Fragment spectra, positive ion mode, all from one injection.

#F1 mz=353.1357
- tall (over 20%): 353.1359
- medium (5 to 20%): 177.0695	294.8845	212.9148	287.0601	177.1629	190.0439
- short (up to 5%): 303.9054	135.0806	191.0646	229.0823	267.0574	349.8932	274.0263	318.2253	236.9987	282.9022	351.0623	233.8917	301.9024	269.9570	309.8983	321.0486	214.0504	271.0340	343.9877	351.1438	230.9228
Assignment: Ion formula probably C21H21O5+. This scan alone may not settle the call. Retention 312 s.

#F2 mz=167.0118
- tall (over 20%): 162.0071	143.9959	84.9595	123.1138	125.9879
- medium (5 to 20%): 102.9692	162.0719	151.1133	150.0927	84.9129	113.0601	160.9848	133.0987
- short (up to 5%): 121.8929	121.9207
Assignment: Likely calcium adduct ion: CaC5H7N2O2+. Estimated probability 0.86. Retention 313 s.

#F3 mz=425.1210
- tall (over 20%): 425.1205 [precursor]	395.0729 [C19H16NaO8+]
- medium (5 to 20%): 410.0953	396.0738
- short (up to 5%): 397.0709	206.0250	230.9271	335.0562	353.9503	395.0036	368.8608	233.9025	379.0641	377.0605	411.0786	375.8768	337.0288	368.1146	391.1089	299.8948	367.0862	372.0472	387.0390	390.3472	329.0780	85.0621	285.0622	318.9131
Assignment: C21H22NaO8+; most likely C21H22O8 as [M+Na]+. No structure assigned. Likely class: Flavonoids. Estimated probability 0.88. Retention 314 s.

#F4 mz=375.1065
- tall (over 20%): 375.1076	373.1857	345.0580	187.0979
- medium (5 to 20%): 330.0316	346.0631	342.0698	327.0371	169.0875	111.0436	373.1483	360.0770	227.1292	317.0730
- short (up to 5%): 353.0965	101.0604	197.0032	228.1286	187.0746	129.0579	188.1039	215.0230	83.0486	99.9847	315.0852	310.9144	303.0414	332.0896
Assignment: Ion formula probably C19H19O8+. This scan alone may not settle the call. Retention 314 s.

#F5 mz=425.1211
- tall (over 20%): 425.1202 [precursor]	395.0728 [C19H16NaO8+]
- medium (5 to 20%): 396.0773	410.0951
- short (up to 5%): 397.0818	380.0633	417.1035	423.1204
Assignment: C21H22NaO8+; most likely C21H22O8 as [M+Na]+. No structure assigned. This scan alone may not settle the call. Estimated probability 0.82. Retention 315 s.

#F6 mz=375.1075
- tall (over 20%): 375.1073 [precursor]	345.0616 [C17H13O8+]
- medium (5 to 20%): 373.1858	360.0875	197.0071 [C8H5O6+]	327.0486 [C17H11O7+]	346.0656	330.0367
- short (up to 5%): 187.0974	302.0422	342.0684	169.0179	328.0493	149.0626	151.0385 [C8H7O3+]	271.0594 [C15H11O5+]	317.0589	318.0697	187.0724	361.0799	299.0554	314.0761	227.0589	169.0806	315.0842	346.0218	320.3516	285.0825
Assignment: [M+H]+ of C19H18O8; a weak lead is Gardenin D, COc1ccc(-c2cc(=O)c3c(O)c(OC)c(OC)c(OC)c3o2)cc1O or something close to it. Likely class: Flavonoids. Estimated probability 0.51. Retention 316 s.

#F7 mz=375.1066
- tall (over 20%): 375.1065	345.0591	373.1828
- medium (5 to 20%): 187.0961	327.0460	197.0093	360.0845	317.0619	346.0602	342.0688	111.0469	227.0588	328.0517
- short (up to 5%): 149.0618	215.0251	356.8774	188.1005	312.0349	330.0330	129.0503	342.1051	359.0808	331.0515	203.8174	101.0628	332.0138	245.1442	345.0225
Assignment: The ion is C19H19O8+. This scan alone may not settle the call. Retention 318 s.

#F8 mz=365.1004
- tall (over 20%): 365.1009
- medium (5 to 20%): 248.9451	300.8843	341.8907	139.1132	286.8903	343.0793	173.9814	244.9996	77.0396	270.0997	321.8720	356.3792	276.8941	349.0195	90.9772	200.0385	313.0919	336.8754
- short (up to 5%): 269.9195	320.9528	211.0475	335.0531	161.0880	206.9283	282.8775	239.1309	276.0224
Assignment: Ion formula probably C19H18NaO6+. This scan alone may not settle the call. Retention 319 s.

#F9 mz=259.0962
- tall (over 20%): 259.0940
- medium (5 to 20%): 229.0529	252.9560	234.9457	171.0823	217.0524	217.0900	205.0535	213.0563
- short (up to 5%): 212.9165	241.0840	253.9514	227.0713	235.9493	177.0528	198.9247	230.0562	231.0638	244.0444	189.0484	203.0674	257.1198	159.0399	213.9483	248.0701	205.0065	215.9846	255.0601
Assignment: Ion formula probably C15H15O4+. Retention 321 s.

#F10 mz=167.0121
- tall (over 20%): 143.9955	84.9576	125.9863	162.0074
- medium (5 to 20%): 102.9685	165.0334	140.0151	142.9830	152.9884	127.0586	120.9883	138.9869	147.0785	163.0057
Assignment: Likely calcium adduct ion: CaC5H7N2O2+. This scan alone may not settle the call. Estimated probability 0.83. Retention 322 s.

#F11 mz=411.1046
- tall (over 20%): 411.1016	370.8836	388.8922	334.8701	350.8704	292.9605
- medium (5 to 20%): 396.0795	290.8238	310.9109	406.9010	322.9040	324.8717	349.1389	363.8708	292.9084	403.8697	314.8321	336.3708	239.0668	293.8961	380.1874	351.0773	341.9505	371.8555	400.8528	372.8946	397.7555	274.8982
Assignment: The ion is C20H20NaO8+. Another ion of the same compound would help confirm this. Much of the strong signal is not assigned to this ion. Retention 323 s.

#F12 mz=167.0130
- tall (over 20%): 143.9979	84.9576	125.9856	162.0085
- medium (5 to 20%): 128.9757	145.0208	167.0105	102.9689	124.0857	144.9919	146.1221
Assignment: Likely calcium adduct ion: CaC5H7N2O2+. This scan alone may not settle the call. Estimated probability 0.83. Retention 324 s.

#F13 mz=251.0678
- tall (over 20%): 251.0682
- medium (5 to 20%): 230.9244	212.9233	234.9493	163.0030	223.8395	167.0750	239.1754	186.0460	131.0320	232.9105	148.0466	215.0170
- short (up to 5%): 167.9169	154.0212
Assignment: The ion is C14H12NaO3+. Another ion of the same compound would help confirm this. Retention 325 s.

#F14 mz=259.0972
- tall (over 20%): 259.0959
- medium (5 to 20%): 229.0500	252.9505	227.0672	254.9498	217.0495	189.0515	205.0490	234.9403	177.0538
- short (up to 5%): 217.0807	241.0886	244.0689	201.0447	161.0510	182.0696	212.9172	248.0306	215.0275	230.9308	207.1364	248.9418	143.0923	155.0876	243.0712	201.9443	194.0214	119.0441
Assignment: Ion formula probably C15H15O4+. Retention 325 s.

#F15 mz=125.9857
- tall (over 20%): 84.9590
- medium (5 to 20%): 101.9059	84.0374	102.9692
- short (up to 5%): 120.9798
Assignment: Likely calcium adduct ion: CaC3H4NO2+. This scan alone may not settle the call. Estimated probability 0.86. Retention 327 s.

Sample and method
Species: Citrus sinensis
Instrument: maXis 4G
Preparation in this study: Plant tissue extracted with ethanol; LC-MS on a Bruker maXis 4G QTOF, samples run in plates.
Material: Budwood
Hlb disease rating: 5
Strain: Valencia
Health: Sick
Genotype: rootstock: Swingle
Project: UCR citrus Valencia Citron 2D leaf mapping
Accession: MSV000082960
